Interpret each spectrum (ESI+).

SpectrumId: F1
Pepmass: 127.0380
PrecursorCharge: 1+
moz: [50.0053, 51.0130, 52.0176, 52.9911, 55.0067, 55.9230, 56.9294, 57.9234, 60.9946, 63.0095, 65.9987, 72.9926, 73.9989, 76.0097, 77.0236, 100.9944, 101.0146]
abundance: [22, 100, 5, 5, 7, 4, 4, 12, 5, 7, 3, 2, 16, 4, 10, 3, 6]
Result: Best ion formula, uncertain: C6H7O3+. Some main peaks are unassigned, so the spectrum may be mixed. Elutes at 52 s.

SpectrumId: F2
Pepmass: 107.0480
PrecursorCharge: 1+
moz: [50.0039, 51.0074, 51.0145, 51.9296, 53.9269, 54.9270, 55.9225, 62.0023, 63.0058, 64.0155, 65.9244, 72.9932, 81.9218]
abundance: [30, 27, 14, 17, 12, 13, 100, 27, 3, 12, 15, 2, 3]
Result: Best ion formula, uncertain: C7H7O+. A better scan would help confirm this. Some main peaks are unassigned, so the spectrum may be mixed. Elutes at 53 s.

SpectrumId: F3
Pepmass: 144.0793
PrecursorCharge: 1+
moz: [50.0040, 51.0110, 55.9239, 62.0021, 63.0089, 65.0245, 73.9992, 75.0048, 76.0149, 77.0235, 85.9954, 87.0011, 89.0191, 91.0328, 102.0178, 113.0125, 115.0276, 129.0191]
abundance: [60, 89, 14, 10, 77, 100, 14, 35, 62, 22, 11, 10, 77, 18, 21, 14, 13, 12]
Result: Composition C10H10N+; not identified further. A better scan would help confirm this. Confidence 0.98. Elutes at 54 s.
Fragment ions: 50.0040: C3N+ | 62.0021: C4N+

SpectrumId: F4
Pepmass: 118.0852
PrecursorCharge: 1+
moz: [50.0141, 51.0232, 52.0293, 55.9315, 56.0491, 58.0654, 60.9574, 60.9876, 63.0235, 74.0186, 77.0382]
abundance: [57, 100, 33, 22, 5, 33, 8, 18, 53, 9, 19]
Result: Best ion formula, uncertain: C5H12NO2+. Confidence 0.67. Elutes at 55 s.
Fragment ions: 51.0232: C4H3+ | 56.0491: C3H6N+ | 58.0654: C3H8N+

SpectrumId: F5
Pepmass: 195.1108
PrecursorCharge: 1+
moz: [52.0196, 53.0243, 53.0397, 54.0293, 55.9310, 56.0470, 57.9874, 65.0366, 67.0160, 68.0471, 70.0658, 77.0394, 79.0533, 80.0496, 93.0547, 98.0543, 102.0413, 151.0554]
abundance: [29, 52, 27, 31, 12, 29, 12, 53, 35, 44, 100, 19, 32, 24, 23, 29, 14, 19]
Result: [M+H]+ of C10H14N2O2; a weak lead is O=C1C2CCCN2C(=O)C2CCCN12 or something close to it. A better scan would help confirm this. Confidence 0.57. Elutes at 57 s.
Fragment ions: 52.0196: C3H2N+ | 53.0397: C4H5+ | 67.0160: C4H3O+ | 70.0658: C4H8N+ | 77.0394: C6H5+ | 79.0533: C6H7+ | 80.0496: C5H6N+
Possible structures for C10H14N2O2 [M+H]+ (probability): 57% O=C1C2CCCN2C(=O)C2CCCN12 | 4% C=CCC1NC(=O)C2CCCN2C1=O | 39% none of these

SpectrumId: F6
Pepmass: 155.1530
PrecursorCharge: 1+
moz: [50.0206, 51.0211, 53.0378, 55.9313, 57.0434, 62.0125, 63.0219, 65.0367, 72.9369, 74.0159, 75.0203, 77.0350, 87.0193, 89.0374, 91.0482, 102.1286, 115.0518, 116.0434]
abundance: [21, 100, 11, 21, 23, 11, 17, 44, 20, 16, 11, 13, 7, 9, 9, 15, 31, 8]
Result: Composition C9H19N2+; not identified further. A better scan would help confirm this. Confidence 0.94. Elutes at 60 s.
Fragment ions: 51.0211: C4H3+ | 53.0378: C4H5+ | 57.0434: C2H5N2+ | 63.0219: C5H3+ | 65.0367: C5H5+ | 102.1286: C6H16N+

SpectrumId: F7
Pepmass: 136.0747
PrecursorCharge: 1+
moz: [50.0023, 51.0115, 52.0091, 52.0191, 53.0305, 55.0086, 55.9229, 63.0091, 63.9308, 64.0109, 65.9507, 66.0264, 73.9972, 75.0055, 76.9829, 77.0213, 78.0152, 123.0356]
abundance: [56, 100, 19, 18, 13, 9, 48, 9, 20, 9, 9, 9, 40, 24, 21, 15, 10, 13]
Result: Best ion formula, uncertain: C8H10NO+. A better scan would help confirm this. Some main peaks are unassigned, so the spectrum may be mixed. Elutes at 61 s.

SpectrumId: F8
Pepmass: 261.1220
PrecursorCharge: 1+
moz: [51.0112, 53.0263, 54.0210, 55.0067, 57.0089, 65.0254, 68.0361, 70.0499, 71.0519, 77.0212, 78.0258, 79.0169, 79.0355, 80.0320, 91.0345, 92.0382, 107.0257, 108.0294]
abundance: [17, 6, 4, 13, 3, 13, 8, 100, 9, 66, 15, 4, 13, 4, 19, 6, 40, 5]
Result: Composition C14H17N2O3+; not identified further. A better scan would help confirm this. Some main peaks are unassigned, so the spectrum may be mixed. Elutes at 62 s.

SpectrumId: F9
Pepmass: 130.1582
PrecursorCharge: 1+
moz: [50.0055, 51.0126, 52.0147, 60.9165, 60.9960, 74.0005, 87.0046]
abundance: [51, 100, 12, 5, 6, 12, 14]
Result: Best ion formula, uncertain: C8H20N+. Some main peaks are unassigned, so the spectrum may be mixed. Elutes at 63 s.

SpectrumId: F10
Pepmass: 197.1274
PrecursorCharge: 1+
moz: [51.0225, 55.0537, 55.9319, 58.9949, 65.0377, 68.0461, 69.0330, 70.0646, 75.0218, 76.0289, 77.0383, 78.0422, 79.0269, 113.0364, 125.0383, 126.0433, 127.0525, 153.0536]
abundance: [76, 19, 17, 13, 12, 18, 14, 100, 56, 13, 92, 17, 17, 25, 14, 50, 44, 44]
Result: Ion C10H17N2O2+, likely [M+H]+ of C10H16N2O2; structure open. Confidence 0.80. Elutes at 65 s.
Fragment ions: 51.0225: C4H3+ | 55.0537: C4H7+ | 65.0377: C5H5+ | 69.0330: C4H5O+ | 70.0646: C4H8N+ | 77.0383: C6H5+

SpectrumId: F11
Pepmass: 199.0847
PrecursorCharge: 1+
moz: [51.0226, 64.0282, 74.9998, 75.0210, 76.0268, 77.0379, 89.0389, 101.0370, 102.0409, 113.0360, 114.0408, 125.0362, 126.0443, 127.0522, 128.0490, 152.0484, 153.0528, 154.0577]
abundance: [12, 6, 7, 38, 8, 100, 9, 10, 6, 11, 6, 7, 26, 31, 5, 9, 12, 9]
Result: Best ion formula, uncertain: C12H11N2O+. This ion alone may not settle the call. Confidence 0.84. Elutes at 66 s.
Fragment ions: 51.0226: C4H3+ | 77.0379: C6H5+ | 89.0389: C7H5+ | 101.0370: C8H5+ | 127.0522: C10H7+ | 152.0484: C11H6N+

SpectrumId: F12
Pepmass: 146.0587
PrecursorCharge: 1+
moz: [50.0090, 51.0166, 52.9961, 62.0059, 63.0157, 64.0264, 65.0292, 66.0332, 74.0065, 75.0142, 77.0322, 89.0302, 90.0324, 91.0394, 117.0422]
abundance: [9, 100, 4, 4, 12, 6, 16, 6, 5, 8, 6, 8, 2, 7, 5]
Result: Composition C9H8NO+; not identified further. Some main peaks are unassigned, so the spectrum may be mixed. Elutes at 67 s.

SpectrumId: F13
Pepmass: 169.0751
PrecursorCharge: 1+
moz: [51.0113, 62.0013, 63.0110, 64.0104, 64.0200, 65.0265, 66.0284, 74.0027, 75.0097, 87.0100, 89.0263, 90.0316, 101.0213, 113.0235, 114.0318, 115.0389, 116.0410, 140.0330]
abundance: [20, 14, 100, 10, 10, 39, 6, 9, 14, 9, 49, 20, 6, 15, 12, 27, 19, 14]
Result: Ion C11H9N2+, likely [M+H]+ of C11H8N2; structure open. A better scan would help confirm this. Confidence 0.93. Elutes at 67 s.
Fragment ions: 62.0013: C4N+
Possible structures for C11H8N2 [M+H]+ (probability): 18% Norharman, c1ccc2c(c1)[nH]c1cnccc12 | 7% C1=Cc2c[nH]c3cccc(c23)C=N1 | 75% none of these

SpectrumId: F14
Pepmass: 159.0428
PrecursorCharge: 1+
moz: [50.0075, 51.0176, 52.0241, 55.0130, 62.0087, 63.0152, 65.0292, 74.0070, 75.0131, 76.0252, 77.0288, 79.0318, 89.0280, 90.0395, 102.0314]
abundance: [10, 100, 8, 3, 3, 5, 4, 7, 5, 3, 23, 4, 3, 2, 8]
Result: Composition C10H7O2+; not identified further. A better scan would help confirm this. Some main peaks are unassigned, so the spectrum may be mixed. Elutes at 70 s.

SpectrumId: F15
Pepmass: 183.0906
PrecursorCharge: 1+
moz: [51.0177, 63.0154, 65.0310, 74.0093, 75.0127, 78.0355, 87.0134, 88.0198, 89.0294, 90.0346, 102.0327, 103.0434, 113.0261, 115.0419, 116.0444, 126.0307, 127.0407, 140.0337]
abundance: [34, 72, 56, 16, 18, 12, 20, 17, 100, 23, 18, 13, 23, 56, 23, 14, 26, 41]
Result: Composition C12H11N2+; not identified further. A better scan would help confirm this. Some main peaks are unassigned, so the spectrum may be mixed. Elutes at 70 s.

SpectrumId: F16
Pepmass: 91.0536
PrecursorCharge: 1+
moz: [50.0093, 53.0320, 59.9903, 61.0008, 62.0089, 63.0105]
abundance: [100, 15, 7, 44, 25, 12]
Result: Best ion formula, uncertain: C7H7+. A better scan would help confirm this. Some main peaks are unassigned, so the spectrum may be mixed. Elutes at 71 s.

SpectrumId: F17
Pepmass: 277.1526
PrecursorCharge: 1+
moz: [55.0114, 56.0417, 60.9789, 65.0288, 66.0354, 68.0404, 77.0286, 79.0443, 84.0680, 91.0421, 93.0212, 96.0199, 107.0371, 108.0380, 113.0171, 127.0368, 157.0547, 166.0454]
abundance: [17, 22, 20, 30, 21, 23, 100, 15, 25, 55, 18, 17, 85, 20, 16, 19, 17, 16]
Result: Composition C15H21N2O3+; not identified further. A better scan would help confirm this. Some main peaks are unassigned, so the spectrum may be mixed. Elutes at 72 s.

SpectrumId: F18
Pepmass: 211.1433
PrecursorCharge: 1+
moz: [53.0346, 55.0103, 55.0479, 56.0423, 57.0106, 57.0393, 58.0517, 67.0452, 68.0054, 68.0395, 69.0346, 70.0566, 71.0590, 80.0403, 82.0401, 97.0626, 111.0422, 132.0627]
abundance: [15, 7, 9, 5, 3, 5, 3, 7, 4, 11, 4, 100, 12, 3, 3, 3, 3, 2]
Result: Best ion formula, uncertain: C11H19N2O2+. A better scan would help confirm this. Some main peaks are unassigned, so the spectrum may be mixed. Elutes at 73 s.

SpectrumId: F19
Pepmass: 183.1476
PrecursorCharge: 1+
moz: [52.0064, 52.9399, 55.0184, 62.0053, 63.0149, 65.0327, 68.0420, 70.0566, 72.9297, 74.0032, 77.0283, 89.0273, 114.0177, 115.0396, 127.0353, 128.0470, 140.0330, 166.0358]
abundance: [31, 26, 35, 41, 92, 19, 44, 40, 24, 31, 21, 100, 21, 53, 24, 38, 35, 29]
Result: Best ion formula, uncertain: C10H19N2O+. A better scan would help confirm this. Some main peaks are unassigned, so the spectrum may be mixed. Elutes at 74 s.

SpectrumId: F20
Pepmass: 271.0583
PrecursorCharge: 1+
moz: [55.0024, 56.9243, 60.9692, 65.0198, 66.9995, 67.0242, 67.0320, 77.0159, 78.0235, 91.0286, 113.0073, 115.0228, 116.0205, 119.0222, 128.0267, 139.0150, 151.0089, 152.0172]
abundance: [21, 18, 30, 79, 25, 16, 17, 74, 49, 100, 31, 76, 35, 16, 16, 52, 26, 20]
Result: Best ion formula, uncertain: C15H11O5+. A better scan would help confirm this. Some main peaks are unassigned, so the spectrum may be mixed. Elutes at 77 s.

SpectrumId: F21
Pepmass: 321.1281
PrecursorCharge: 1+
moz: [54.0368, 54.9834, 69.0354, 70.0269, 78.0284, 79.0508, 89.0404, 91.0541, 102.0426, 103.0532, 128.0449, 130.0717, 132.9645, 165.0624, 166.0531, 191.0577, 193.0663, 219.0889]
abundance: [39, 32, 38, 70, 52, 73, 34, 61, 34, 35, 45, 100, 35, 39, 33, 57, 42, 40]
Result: Fragments with one fitting formula: 91.0541 C7H7+, 70.0269 C3H4NO+. Commonly read as 91.0541 (benzyl or tropylium), though other structures fit. No formula scored well. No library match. Elutes at 79 s.

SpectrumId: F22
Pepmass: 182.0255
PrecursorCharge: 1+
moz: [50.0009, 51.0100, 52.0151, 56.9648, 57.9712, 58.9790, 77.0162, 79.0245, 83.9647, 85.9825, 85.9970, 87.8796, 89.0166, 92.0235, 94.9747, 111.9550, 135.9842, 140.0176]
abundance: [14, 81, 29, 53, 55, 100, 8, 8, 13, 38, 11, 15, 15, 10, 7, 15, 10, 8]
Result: Best ion formula, uncertain: C8H8NO2S+. A better scan would help confirm this. Some main peaks are unassigned, so the spectrum may be mixed. Elutes at 79 s.

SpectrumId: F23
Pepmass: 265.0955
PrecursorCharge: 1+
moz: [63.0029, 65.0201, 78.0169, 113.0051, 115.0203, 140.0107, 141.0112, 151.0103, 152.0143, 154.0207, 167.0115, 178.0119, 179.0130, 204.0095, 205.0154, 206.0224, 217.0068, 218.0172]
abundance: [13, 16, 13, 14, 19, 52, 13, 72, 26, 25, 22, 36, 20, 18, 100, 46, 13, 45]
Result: Best ion formula, uncertain: C16H13N2O2+. A better scan would help confirm this. Some main peaks are unassigned, so the spectrum may be mixed. Elutes at 81 s.

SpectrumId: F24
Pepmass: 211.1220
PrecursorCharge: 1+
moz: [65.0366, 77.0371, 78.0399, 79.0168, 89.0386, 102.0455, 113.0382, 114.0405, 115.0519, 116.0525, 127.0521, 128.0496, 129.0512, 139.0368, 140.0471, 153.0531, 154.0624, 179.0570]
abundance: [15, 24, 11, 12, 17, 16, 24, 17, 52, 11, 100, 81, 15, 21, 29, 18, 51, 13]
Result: Best ion formula, uncertain: C14H15N2+. A better scan would help confirm this. Some main peaks are unassigned, so the spectrum may be mixed. Elutes at 83 s.

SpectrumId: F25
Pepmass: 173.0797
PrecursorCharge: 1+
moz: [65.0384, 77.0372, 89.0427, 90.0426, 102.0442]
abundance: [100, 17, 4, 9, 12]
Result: Best ion formula, uncertain: C8H13O4+. Confidence 0.70. Elutes at 83 s.
Fragment ions: 65.0384: C5H5+ | 77.0372: C6H5+
Possible structures for C8H12O4 [M+H]+ (probability): 30% [(1S,4R)-4-hydroxycyclopent-2-en-1-yl] 2-methoxyacetate, COCC(=O)OC1C=CC(O)C1 | 10% CC(=O)OC1CC=COC1CO | 9% methyl 2-[(1S,4R)-4-hydroxycyclopent-2-en-1-yl]oxyacetate, COC(=O)COC1C=CC(O)C1 | 51% none of these

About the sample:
Organism: Antarctic bacteria
Mass spectrometer: Agilent QTOF
Medium: IMA
Dataset: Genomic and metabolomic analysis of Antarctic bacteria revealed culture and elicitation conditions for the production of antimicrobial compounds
Keywords: Metabolome, Antarctic, Bacteria
Repository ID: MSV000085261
